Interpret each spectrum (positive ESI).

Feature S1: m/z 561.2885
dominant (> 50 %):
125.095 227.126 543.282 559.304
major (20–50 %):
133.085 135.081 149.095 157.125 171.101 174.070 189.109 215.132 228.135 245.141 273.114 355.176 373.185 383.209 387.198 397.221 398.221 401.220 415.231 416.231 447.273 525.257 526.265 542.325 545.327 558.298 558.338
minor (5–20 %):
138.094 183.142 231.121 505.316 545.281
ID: Losses from the precursor: C6H10O4 to 415.231. Low-mass fragments fit 135.081 C9H11O+. Eluted at 274 s.

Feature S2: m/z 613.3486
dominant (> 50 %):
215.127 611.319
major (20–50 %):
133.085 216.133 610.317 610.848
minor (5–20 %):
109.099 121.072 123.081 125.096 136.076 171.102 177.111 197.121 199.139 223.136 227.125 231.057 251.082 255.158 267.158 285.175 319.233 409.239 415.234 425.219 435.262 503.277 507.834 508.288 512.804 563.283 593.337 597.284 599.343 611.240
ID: Low-mass fragments fit 171.102 C9H15O3+, 136.076 C8H10NO+, 125.096 C8H13O+. Eluted at 276 s.

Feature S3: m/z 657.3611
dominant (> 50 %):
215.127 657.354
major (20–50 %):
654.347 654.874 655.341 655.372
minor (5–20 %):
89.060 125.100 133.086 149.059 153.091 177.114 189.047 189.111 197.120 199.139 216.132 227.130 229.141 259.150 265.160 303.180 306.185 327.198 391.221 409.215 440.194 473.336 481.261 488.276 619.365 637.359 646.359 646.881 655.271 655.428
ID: Low-mass fragments fit 133.086 C6H13O3+, 89.060 C4H9O2+. Eluted at 276 s.

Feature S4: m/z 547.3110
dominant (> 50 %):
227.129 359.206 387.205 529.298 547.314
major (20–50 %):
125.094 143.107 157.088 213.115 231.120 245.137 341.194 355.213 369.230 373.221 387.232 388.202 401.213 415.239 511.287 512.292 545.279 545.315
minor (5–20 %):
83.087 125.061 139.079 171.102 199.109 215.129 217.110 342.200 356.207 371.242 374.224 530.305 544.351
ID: Low-mass fragments fit 171.102 C9H15O3+, 143.107 C8H15O2+. Eluted at 276 s.

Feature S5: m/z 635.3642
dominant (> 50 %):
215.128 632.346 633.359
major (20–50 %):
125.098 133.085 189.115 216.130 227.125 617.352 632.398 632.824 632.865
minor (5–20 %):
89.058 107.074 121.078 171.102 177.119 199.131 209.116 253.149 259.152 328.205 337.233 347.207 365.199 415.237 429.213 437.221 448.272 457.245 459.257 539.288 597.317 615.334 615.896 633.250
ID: Losses from the precursor: H2O to 617.352. Low-mass fragments fit 171.102 C9H15O3+. Eluted at 277 s.

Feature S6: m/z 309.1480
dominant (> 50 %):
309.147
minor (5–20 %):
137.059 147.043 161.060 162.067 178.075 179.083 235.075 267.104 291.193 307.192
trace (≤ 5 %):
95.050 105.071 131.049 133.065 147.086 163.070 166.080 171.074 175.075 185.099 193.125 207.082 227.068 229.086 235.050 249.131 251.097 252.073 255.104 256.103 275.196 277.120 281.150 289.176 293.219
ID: Ion formula C20H21O3+; adduct and structure open. This scan alone may not settle the call. Eluted at 278 s.

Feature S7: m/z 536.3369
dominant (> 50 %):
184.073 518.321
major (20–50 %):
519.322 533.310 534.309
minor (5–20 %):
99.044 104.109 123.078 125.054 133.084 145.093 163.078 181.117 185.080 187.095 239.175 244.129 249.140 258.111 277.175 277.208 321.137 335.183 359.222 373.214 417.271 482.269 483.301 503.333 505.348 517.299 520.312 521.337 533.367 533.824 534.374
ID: Best ion formula, uncertain: C26H51NO8P+. This scan alone may not settle the call. Eluted at 279 s.

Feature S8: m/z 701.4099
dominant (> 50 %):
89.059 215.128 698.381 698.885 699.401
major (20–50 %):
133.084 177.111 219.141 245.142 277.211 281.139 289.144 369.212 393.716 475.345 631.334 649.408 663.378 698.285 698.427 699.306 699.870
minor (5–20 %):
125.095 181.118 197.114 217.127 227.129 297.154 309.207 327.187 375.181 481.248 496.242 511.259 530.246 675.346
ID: Best ion formula, uncertain: C36H61O13+. Eluted at 279 s.

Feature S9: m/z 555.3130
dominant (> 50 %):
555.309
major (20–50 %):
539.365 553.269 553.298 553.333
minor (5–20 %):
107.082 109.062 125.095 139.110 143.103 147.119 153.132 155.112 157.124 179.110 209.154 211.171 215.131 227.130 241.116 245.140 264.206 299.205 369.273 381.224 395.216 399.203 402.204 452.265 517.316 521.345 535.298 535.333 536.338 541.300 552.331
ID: Low-mass fragments fit 107.082 C3H11N2O2+. Eluted at 280 s.

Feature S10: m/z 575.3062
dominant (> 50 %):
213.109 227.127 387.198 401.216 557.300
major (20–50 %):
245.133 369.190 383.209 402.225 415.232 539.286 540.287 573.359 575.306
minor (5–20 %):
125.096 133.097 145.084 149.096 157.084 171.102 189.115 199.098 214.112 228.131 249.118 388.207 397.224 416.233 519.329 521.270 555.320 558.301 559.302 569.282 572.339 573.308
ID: Best ion formula, uncertain: C28H47O12+. This scan alone may not settle the call. Eluted at 281 s.

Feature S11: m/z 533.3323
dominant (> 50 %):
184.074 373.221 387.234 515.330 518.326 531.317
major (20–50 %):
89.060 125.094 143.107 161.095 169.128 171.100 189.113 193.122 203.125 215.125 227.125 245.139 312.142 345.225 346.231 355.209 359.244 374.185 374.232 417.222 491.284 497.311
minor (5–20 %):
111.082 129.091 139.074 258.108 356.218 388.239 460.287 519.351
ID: Losses from the precursor: 2 H2O to 497.311, C3H6 to 491.284. Low-mass fragments fit 143.107 C8H15O2+, 129.091 C7H13O2+, 89.060 C4H9O2+. Eluted at 282 s.

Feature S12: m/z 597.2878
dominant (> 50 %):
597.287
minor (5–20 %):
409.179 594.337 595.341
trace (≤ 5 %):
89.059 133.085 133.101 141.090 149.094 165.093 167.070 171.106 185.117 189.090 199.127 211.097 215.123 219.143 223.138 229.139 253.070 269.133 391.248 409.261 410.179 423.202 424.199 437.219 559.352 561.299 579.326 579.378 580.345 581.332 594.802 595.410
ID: Best ion formula, uncertain: C28H46NaO12+. This scan alone may not settle the call. Eluted at 282 s.

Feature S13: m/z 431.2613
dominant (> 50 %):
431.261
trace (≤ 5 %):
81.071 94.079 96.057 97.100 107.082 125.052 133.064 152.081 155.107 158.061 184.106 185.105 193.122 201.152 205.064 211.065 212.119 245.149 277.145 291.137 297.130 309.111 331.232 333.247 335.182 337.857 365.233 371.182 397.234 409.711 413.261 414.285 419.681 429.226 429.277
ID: Best ion formula, uncertain: C20H40NaO8+. Another ion of the same compound would help confirm this. Eluted at 283 s.

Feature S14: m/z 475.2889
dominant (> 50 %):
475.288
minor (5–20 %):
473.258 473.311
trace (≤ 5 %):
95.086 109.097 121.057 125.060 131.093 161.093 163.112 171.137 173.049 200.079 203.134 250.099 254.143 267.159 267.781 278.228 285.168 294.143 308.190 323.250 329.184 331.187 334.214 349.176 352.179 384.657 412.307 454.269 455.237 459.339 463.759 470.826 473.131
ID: Best ion formula, uncertain: C22H44NaO9+. Another ion of the same compound would help confirm this. Eluted at 284 s.

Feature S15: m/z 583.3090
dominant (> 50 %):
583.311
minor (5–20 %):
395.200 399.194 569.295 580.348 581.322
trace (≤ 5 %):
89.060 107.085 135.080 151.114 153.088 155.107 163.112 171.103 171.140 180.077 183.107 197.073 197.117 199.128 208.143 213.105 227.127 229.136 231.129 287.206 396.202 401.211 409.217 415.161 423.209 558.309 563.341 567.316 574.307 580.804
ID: Ion formula C28H48NaO11+; adduct and structure open. Another ion of the same compound would help confirm this. Eluted at 286 s.

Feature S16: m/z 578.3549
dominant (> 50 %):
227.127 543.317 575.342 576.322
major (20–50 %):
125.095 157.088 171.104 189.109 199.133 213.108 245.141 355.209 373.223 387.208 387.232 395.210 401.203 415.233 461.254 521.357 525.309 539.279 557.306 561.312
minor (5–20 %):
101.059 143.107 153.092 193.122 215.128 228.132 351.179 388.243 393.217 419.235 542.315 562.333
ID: Best ion formula, uncertain: C28H52NO11+. This scan alone may not settle the call. Eluted at 287 s.
